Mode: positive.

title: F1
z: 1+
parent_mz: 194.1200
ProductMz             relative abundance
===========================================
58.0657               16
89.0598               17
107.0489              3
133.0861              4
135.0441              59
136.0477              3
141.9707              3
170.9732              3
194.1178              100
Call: C11H16NO2+; most likely C11H15NO2 as [M+H]+. No structure assigned. RT 36 s.
Structure candidates for C11H15NO2 [M+H]+, most likely first: Butyl 4-aminobenzoate, CCCCOC(=O)c1ccc(N)cc1: 0.20; pentyl pyridine-4-carboxylate, CCCCCOC(=O)c1ccncc1: 0.04; not listed: 0.76
Fragment ions: 194.1178: precursor; 135.0441: C8H7O2+; 107.0489: C7H7O+; 58.0657: C3H8N+

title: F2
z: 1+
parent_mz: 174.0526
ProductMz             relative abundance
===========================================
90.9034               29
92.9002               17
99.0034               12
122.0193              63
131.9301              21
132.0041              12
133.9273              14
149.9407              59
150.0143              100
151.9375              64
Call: Ion formula probably C8H9NNaO2+. Another ion of the same compound would help confirm this. Some main peaks are unassigned, so the spectrum may be mixed. RT 38 s.

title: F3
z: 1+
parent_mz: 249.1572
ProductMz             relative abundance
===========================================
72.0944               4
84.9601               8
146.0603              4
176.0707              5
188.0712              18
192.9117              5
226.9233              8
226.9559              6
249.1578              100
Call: The ion is C12H22N2NaO2+. Another ion of the same compound would help confirm this. RT 50 s.

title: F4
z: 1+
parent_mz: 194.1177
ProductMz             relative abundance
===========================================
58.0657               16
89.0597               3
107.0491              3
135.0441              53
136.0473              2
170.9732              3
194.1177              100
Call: Tentatively (4-carboxyphenyl)methyl-trimethylazanium, C[N+](C)(C)Cc1ccc(C(=O)O)cc1 or a related isomer (C11H16NO2, [M]+). RT 66 s.
Structure candidates for C11H16NO2 [M]+, most likely first: (4-carboxyphenyl)methyl-trimethylazanium, C[N+](C)(C)Cc1ccc(C(=O)O)cc1: 0.34; (3-carboxyphenyl)methyl-trimethylazanium, C[N+](C)(C)Cc1cccc(C(=O)O)c1: 0.06; not listed: 0.60
Fragment ions: 194.1177: precursor; 135.0441: C8H7O2+; 107.0491: C7H7O+; 58.0657: C3H8N+

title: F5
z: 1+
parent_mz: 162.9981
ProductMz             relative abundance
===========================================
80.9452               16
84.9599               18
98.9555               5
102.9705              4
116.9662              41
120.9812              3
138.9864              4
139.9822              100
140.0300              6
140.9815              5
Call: Reads as inorganic or metal-containing ion. RT 67 s.

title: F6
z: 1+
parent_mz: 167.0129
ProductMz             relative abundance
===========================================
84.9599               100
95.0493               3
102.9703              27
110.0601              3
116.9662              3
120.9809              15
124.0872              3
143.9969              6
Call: Reads as inorganic or metal-containing ion. RT 71 s.

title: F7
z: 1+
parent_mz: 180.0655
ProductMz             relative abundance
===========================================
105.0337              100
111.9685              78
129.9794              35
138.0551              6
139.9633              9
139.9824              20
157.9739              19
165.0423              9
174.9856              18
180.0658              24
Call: The ion is C9H10NO3+. Some main peaks are unassigned, so the spectrum may be mixed. RT 79 s.

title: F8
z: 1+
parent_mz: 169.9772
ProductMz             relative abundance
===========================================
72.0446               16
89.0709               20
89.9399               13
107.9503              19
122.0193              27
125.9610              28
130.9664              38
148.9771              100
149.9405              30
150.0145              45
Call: Reads as inorganic or metal-containing ion. RT 87 s.

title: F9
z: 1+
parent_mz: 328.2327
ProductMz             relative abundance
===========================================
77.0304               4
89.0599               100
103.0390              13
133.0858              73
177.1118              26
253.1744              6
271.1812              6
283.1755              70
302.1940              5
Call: Tentatively CCOCCOCCOCCOCCOCCOCCO (C14H30O7, [M+NH4]+). RT 95 s.
Structure candidates for C14H30O7 [M+NH4]+, most likely first: CCOCCOCCOCCOCCOCCOCCO: 0.62; not listed: 0.38
Fragment ions: 283.1755: C12H27O7+; 177.1118: C8H17O4+; 133.0858: C6H13O3+; 103.0390: C4H7O3+; 89.0599: C4H9O2+

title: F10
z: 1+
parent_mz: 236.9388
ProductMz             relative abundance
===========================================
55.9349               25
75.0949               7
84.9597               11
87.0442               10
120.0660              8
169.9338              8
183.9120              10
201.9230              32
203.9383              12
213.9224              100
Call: Reads as inorganic or metal-containing ion. RT 106 s.

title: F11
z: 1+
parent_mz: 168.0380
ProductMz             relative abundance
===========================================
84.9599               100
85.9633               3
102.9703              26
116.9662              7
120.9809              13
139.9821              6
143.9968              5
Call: Reads as inorganic or metal-containing ion. RT 110 s.

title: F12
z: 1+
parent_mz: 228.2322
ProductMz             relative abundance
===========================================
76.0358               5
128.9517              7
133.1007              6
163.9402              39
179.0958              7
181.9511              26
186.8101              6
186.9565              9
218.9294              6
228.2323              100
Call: Reads as inorganic or metal-containing ion. RT 116 s.

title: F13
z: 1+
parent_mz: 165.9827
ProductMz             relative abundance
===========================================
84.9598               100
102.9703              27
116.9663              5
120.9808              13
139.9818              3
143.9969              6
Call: Reads as inorganic or metal-containing ion. RT 128 s.

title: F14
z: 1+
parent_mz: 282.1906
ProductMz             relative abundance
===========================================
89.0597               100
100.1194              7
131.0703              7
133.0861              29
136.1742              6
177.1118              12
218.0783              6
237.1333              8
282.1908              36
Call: [M+NH4]+ of C12H24O6, probably 18-Crown-6, C1COCCOCCOCCOCCOCCO1. Class: Organooxygen compounds. RT 129 s.
Structure candidates for C12H24O6 [M+NH4]+, most likely first: 18-Crown-6, C1COCCOCCOCCOCCOCCO1: 0.78; not listed: 0.22
Fragment ions: 282.1908: precursor; 237.1333: C10H21O6+; 177.1118: C8H17O4+; 133.0861: C6H13O3+; 131.0703: C6H11O3+; 89.0597: C4H9O2+

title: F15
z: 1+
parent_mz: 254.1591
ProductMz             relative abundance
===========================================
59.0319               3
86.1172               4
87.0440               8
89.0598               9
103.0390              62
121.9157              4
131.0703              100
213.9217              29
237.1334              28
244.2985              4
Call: Tentatively ethyl 2-[2-[2-(2-hydroxyethoxy)ethoxy]ethoxy]acetate, CCOC(=O)COCCOCCOCCO (C10H20O6, [M+NH4]+). Class: Carboxylic acids and derivatives. RT 131 s.
Structure candidates for C10H20O6 [M+NH4]+, most likely first: ethyl 2-[2-[2-(2-hydroxyethoxy)ethoxy]ethoxy]acetate, CCOC(=O)COCCOCCOCCO: 0.60; not listed: 0.40
Fragment ions: 237.1334: C10H21O6+; 131.0703: C6H11O3+; 103.0390: C4H7O3+; 89.0598: C4H9O2+; 87.0440: C4H7O2+

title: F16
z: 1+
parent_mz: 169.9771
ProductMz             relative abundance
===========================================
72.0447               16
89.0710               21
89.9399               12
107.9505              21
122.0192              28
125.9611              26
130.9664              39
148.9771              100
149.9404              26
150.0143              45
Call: Reads as inorganic or metal-containing ion. RT 135 s.

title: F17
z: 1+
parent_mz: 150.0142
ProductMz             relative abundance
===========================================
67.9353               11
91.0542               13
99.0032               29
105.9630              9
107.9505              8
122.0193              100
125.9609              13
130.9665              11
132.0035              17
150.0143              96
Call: Neutral losses: H2O to 132.0035, CO to 122.0193. No formula scored well. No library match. RT 136 s.

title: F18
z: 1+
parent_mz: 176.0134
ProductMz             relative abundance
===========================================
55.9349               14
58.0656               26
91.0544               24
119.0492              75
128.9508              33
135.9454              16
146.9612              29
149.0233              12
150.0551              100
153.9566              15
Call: No formula scored well. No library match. RT 137 s.

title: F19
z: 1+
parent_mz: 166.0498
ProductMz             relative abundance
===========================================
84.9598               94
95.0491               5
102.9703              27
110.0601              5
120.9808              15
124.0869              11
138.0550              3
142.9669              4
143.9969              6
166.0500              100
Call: Reads as calcium adduct ion (CaC2H12N3O3+). RT 141 s.

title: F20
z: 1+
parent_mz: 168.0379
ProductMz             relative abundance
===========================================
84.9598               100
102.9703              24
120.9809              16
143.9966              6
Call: Reads as inorganic or metal-containing ion. RT 142 s.

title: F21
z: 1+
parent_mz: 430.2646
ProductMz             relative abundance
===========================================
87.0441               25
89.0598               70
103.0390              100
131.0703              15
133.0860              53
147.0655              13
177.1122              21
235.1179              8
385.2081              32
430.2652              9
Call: Tentatively CCOC(=O)COCCOCCOCCOCCOCCOCCOCCO (C18H36O10, [M+NH4]+). RT 143 s.
Structure candidates for C18H36O10 [M+NH4]+, most likely first: CCOC(=O)COCCOCCOCCOCCOCCOCCOCCO: 0.69; COC(=O)CCOCCOCCOCCOCCOCCOCCOCCO: 0.05; not listed: 0.26
Fragment ions: 430.2652: precursor; 385.2081: C16H33O10+; 235.1179: C10H19O6+; 177.1122: C8H17O4+; 147.0655: C6H11O4+; 133.0860: C6H13O3+; 131.0703: C6H11O3+; 103.0390: C4H7O3+; 89.0598: C4H9O2+; 87.0441: C4H7O2+

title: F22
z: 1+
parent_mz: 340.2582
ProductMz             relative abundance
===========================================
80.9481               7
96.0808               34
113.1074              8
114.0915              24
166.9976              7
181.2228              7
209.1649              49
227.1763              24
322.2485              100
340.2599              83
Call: [M+H]+ of C18H33N3O3, probably O=C1CCCCCNC(=O)CCCCCNC(=O)CCCCCN1. Class: Lactams. RT 143 s.
Structure candidates for C18H33N3O3 [M+H]+, most likely first: O=C1CCCCCNC(=O)CCCCCNC(=O)CCCCCN1: 0.73; not listed: 0.27
Fragment ions: 340.2599: precursor; 322.2485: C18H32N3O2+; 227.1763: C12H23N2O2+; 209.1649: C12H21N2O+; 114.0915: C6H12NO+; 113.1074: C6H13N2+; 96.0808: C6H10N+

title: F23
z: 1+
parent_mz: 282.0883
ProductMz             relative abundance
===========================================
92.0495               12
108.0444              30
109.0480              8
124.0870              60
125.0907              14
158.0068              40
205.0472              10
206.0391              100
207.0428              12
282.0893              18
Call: Fragments with one fitting formula: 124.0870 C6H10N3+, 108.0444 C6H6NO+, 92.0495 C6H6N+. No formula scored well. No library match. RT 146 s.

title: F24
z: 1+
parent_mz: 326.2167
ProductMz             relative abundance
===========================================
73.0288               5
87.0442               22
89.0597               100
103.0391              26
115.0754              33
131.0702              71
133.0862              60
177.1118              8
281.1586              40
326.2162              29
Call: C14H32NO7+; most likely C14H28O7 as [M+NH4]+. No structure assigned. RT 151 s.
Structure candidates, most likely first: 21-Crown-7, C1COCCOCCOCCOCCOCCOCCO1 as [M+NH4]+: 0.45; C=COCCOCCOCCOCCOCCOCCO as [M+NH4]+: 0.12; 2-methyl-1,3,6,9,12,15,18-heptaoxacycloicosane, CC1OCCOCCOCCOCCOCCOCCO1 as [M+NH4]+: 0.07; NCCOCCOCCOCCOCCOCCOCCO as [M+H]+: 0.03; not listed: 0.33
Fragment ions: 326.2162: precursor; 281.1586: C12H25O7+; 177.1118: C8H17O4+; 133.0862: C6H13O3+; 131.0702: C6H11O3+; 115.0754: C6H11O2+; 103.0391: C4H7O3+; 89.0597: C4H9O2+; 87.0442: C4H7O2+; 73.0288: C3H5O2+

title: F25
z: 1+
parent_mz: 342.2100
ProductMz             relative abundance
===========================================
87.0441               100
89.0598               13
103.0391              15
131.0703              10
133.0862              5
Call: Ranked ion formulas (unconfirmed): C18H32NO3S+ (79% of fragment height). If right, neutral C18H31NO3S, [M+H]+. Assuming C18H32NO3S+: fragments: 131.0703 C6H11O3+, 103.0391 C4H7O3+, 87.0441 C4H7O2+. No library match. RT 153 s.

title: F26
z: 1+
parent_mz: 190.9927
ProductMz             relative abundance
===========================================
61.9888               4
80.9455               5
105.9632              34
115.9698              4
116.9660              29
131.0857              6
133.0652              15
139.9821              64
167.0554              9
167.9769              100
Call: Reads as inorganic or metal-containing ion. RT 153 s.

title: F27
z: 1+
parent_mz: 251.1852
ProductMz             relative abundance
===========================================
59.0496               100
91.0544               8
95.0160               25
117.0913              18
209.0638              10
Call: Tentatively Tetrapropylene glycol, CC(O)COC(C)COC(C)COC(C)CO (C12H26O5, [M+H]+). RT 154 s.
Structure candidates for C12H26O5 [M+H]+, most likely first: Tetrapropylene glycol, CC(O)COC(C)COC(C)COC(C)CO: 0.66; CC(O)COC(C)COCC(C)OCC(C)O: 0.05; not listed: 0.29
Fragment ions: 117.0913: C6H13O2+; 91.0544: C7H7+; 59.0496: C3H7O+

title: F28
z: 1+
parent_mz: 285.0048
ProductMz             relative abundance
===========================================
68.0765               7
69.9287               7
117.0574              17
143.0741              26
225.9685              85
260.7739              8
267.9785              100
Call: Neutral losses: NH3 to 267.9785. No formula scored well. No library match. RT 155 s.

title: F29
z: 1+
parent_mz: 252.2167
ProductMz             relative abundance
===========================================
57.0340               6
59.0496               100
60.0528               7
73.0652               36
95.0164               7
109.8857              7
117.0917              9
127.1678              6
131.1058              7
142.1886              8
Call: C12H30NO4+; most likely C12H26O4 as [M+NH4]+. No structure assigned. RT 155 s.
Fragment ions: 131.1058: C7H15O2+; 117.0917: C6H13O2+; 73.0652: C4H9O+; 59.0496: C3H7O+; 57.0340: C3H5O+

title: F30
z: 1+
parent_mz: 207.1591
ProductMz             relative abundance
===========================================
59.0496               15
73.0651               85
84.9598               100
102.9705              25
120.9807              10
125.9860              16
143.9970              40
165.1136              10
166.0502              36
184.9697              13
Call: C10H23O4+; most likely C10H22O4 as [M+H]+. No structure assigned. Some main peaks are unassigned, so the spectrum may be mixed. RT 156 s.

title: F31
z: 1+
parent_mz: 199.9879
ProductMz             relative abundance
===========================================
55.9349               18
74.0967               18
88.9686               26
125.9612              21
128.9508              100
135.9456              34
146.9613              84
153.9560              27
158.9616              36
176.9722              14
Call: Reads as inorganic or metal-containing ion. RT 159 s.

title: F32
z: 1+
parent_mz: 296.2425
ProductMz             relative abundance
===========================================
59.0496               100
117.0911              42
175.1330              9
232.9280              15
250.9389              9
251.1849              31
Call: C14H34NO5+; most likely C14H30O5 as [M+NH4]+. No structure assigned. RT 160 s.
Structure candidates for C14H30O5 [M+NH4]+, most likely first: CCOCC(C)OCC(C)OCC(C)OCC(C)O: 0.39; 2-[2-[2-(2-ethoxypropoxy)propoxy]propoxy]propan-1-ol, CCOC(C)COC(C)COC(C)COC(C)CO: 0.23; not listed: 0.38
Fragment ions: 251.1849: C12H27O5+; 117.0911: C6H13O2+; 59.0496: C3H7O+

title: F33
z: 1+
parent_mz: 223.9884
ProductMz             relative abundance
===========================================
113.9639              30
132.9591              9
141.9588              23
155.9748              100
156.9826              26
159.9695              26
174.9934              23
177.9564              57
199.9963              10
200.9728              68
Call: Reads as inorganic or metal-containing ion. RT 161 s.

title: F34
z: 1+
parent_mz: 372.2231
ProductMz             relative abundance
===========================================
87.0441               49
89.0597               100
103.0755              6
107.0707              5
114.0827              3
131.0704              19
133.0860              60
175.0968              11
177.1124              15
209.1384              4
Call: C15H34NO9+; most likely C15H30O9 as [M+NH4]+. No structure assigned. RT 162 s.
Structure candidates for C15H30O9 [M+NH4]+, most likely first: O=C(O)CCOCCOCCOCCOCCOCCOCCO: 0.12; CC(=O)OCCOCCOCCOCCOCCOCCOCO (in silico): 0.05; CC(=O)OCOCCOCCOCCOCCOCCOCCO (in silico): 0.04; not listed: 0.79
Fragment ions: 209.1384: C9H21O5+; 177.1124: C8H17O4+; 175.0968: C8H15O4+; 133.0860: C6H13O3+; 131.0704: C6H11O3+; 107.0707: C4H11O3+; 103.0755: C5H11O2+; 89.0597: C4H9O2+; 87.0441: C4H7O2+

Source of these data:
Sample origin: Homo sapiens
Mass spectrometer: Q Exactive
Study design: Evaluation dataset for a computational Kendrick mass filter that removes oligomer (polymer) ions from mass spectra. Runs include plasma reference material, plasma spiked with polyethylene glycol or swab extract, and the polymer and swab extract alone.
Preparation in this study: DDA LC-MS/MS on Q Exactive; plasma (NIST SRM 1950) alone or spiked with PEG or swab extract.
Treatment: spiked with swab extract
Method: DDA, Q Exactive
Material: plasma (NIST SRM 1950)
Project: KendrickMassFilter EvaluationDataset PUBLIC
Repository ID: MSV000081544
